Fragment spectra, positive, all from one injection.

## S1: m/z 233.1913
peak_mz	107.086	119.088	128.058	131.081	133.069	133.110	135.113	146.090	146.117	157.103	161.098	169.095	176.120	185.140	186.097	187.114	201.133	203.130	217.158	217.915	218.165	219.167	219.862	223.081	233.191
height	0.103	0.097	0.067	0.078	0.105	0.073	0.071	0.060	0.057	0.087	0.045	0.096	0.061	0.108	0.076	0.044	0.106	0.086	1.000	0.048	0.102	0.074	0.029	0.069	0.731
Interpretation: Likely formula C16H24O ([M+H]+, ion C16H25O+). This scan alone may not settle the call. Eluted at 6.6 min.

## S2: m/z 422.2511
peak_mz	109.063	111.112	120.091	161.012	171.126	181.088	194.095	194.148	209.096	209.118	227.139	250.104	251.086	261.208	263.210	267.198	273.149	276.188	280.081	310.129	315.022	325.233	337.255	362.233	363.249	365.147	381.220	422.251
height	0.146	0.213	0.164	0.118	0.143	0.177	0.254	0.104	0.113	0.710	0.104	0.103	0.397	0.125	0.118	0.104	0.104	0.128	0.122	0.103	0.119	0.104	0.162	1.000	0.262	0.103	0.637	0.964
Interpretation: Best ion formula, uncertain: C21H37NNaO6+. Another ion of the same compound would help confirm this. Eluted at 6.3 min.

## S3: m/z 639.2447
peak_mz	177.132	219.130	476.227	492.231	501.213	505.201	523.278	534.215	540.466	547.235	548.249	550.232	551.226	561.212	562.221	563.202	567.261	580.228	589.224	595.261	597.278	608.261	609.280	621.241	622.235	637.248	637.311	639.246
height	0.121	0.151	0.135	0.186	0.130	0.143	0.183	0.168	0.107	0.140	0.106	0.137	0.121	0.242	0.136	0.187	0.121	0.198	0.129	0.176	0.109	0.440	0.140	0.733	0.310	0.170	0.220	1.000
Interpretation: Best ion formula, uncertain: C35H35N4O8+. Eluted at 6.7 min.

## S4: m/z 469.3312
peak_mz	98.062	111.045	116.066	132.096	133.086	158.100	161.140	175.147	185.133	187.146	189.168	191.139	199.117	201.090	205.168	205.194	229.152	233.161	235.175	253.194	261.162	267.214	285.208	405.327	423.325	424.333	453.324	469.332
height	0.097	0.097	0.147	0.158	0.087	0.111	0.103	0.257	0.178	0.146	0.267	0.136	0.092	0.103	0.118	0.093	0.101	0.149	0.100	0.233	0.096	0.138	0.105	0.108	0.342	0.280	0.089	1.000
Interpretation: Mass differences fit CH2O2 to 423.325. The ion is C30H45O4+. Eluted at 6.5 min.

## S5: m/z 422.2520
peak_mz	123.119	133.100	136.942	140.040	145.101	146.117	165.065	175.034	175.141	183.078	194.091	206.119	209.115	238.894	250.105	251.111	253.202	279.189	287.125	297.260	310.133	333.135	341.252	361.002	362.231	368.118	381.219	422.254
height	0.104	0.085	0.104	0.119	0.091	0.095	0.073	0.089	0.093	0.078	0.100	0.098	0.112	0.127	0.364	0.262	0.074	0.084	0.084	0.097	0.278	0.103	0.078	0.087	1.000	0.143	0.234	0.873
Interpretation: Mass differences fit C2H4O2 to 362.231. Best ion formula, uncertain: C21H37NNaO6+. Another ion of the same compound would help confirm this. Eluted at 6.4 min.

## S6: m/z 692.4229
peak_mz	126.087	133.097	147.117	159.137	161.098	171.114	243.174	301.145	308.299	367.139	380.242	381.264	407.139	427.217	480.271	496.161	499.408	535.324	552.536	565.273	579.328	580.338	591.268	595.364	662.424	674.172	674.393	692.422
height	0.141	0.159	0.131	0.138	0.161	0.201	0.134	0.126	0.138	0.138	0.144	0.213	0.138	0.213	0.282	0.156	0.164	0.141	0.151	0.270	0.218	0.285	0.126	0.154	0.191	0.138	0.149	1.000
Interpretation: Best ion formula, uncertain: C33H59N5NaO9+. Another ion of the same compound would help confirm this. Eluted at 6.5 min.

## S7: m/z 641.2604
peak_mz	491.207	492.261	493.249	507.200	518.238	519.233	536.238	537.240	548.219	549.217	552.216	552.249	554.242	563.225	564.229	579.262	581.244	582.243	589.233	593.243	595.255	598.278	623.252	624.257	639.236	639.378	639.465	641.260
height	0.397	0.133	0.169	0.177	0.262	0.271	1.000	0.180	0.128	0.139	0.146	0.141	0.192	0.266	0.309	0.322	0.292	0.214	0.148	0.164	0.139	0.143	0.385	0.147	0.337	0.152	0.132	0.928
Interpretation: Mass differences fit H2O to 623.252, CH2O2 to 595.255. Best ion formula, uncertain: C35H37N4O8+. Eluted at 6.7 min.

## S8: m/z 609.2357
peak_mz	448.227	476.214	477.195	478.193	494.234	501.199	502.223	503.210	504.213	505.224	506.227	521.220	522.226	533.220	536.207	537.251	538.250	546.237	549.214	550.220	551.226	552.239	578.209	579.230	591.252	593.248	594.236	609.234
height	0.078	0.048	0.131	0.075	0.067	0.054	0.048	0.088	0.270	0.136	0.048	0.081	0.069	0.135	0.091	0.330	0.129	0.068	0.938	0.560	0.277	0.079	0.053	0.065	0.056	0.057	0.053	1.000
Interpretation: Mass differences fit C2H4O2 to 549.214, C5H8O4 to 477.195. Eluted at 6.7 min.

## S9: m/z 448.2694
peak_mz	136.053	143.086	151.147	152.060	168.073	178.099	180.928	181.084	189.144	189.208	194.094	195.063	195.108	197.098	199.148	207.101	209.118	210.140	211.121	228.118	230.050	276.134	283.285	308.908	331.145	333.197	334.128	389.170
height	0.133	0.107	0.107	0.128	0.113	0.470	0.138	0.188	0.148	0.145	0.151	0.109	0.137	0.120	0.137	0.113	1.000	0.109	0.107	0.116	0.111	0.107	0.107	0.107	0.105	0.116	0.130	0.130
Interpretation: Best ion formula, uncertain: C25H38NO6+. Eluted at 6.2 min.

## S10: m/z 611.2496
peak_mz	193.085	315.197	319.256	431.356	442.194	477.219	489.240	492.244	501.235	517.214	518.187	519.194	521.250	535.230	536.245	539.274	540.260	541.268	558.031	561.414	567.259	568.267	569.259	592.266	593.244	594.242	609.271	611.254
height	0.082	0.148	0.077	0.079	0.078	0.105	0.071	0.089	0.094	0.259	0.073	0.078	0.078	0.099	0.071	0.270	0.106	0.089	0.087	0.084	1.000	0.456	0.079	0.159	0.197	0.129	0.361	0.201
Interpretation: Mass differences fit CO2 to 567.259. Best ion formula, uncertain: C34H35N4O7+. Eluted at 6.6 min.

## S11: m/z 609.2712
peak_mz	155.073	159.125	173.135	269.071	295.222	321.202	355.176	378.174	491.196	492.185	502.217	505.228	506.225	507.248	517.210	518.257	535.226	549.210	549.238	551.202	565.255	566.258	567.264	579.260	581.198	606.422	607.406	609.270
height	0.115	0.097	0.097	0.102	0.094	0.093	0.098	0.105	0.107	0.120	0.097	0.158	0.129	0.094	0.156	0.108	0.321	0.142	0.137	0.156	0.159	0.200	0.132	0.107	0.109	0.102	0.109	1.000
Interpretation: Mass differences fit CH2O to 579.260, C2H2O to 567.264. Eluted at 6.4 min.

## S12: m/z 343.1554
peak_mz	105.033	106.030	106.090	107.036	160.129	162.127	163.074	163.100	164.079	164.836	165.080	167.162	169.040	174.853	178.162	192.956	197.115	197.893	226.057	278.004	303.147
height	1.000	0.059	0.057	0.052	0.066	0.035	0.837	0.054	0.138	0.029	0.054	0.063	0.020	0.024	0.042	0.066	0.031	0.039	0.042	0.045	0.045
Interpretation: Tentatively Di(propylene glycol) dibenzoate, CC(COCC(C)OC(=O)c1ccccc1)OC(=O)c1ccccc1 or a related isomer (C20H22O5, [M+H]+). This scan alone may not settle the call. Eluted at 6.3 min.
Chance of each structure for C20H22O5 [M+H]+: Di(propylene glycol) dibenzoate, CC(COCC(C)OC(=O)c1ccccc1)OC(=O)c1ccccc1 (0.39); 3-(2-benzoyloxypropoxy)propyl benzoate, CC(COCCCOC(=O)c1ccccc1)OC(=O)c1ccccc1 (0.10); 2-(2-benzoyloxypropoxy)propyl benzoate, CC(COC(=O)c1ccccc1)OCC(C)OC(=O)c1ccccc1 (0.10); 3-(3-benzoyloxypropoxy)propyl benzoate, O=C(OCCCOCCCOC(=O)c1ccccc1)c1ccccc1 (0.09); none of these (0.32)

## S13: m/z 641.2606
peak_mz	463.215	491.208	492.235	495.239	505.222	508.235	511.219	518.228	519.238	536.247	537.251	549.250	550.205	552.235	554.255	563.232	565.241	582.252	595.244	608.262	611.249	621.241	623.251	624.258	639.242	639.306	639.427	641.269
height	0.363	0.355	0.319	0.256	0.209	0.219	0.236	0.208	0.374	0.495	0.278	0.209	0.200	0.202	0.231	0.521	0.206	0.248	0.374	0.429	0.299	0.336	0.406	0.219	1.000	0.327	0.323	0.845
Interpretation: Mass differences fit H2O to 623.251, CH2O to 611.249. Eluted at 6.7 min.

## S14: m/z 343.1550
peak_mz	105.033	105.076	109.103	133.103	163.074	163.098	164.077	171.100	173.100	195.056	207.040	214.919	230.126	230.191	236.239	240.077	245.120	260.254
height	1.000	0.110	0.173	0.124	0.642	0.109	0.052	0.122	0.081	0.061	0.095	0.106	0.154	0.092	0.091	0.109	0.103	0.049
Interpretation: [M+H]+ of C20H22O5; best candidate, uncertain: Di(propylene glycol) dibenzoate, CC(COCC(C)OC(=O)c1ccccc1)OC(=O)c1ccccc1. Eluted at 6.3 min.
Chance of each structure for C20H22O5 [M+H]+: Di(propylene glycol) dibenzoate, CC(COCC(C)OC(=O)c1ccccc1)OC(=O)c1ccccc1 (0.56); 3-(2-benzoyloxypropoxy)propyl benzoate, CC(COCCCOC(=O)c1ccccc1)OC(=O)c1ccccc1 (0.13); 2-(2-benzoyloxypropoxy)propyl benzoate, CC(COC(=O)c1ccccc1)OCC(C)OC(=O)c1ccccc1 (0.11); 3-(3-benzoyloxypropoxy)propyl benzoate, O=C(OCCCOCCCOC(=O)c1ccccc1)c1ccccc1 (0.10); none of these (0.10)

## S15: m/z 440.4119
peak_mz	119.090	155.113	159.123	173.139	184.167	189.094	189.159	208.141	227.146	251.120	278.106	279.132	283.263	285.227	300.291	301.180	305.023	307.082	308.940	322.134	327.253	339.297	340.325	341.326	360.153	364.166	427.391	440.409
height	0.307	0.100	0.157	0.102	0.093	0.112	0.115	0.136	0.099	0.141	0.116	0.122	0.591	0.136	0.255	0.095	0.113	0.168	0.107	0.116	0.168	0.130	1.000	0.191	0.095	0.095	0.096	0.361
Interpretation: Best ion formula, uncertain: C27H54NO3+. This scan alone may not settle the call. Some main peaks are unassigned, so the spectrum may be mixed. Eluted at 6.7 min.

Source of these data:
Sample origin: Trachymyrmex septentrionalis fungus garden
Instrument: maXis
Study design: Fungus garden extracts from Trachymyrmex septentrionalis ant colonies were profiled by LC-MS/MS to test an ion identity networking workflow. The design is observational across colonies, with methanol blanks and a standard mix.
Sample metadata: method: reverse phase C18, ESI positive, maXis Q-TOF; material: fungus garden; extract: dichloromethane-methanol 2:1; latitude and longitude as deposited: 35.88 N, 78.76 W
Data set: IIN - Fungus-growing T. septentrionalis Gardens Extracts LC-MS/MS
